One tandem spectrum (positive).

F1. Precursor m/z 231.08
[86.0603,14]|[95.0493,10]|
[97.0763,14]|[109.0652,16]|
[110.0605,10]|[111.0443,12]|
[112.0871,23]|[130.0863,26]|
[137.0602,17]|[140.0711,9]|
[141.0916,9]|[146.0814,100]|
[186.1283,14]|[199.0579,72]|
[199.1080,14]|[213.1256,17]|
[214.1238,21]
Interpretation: By mass alone: 146.0814 C6H12NO3+, 141.0916 C8H13O2+, 140.0711 C7H10NO2+, 137.0602 C8H9O2+, 130.0863 C6H12NO2+, 111.0443 C6H7O2+, 110.0605 C6H8NO+, 109.0652 C7H9O+, 97.0763 C5H9N2+, 95.0493 C6H7O+, 86.0603 C4H8NO+. No formula scored well. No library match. RT = 39 s

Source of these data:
Source given for the study: environmental samples
MS platform: Q Exactive
Preparation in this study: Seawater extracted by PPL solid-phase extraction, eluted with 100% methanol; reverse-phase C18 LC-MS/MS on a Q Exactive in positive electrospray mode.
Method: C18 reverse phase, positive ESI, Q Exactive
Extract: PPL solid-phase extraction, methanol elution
Latitude and longitude as deposited: 34.85 N, 121.48 W
Material: seawater dissolved organic matter
Data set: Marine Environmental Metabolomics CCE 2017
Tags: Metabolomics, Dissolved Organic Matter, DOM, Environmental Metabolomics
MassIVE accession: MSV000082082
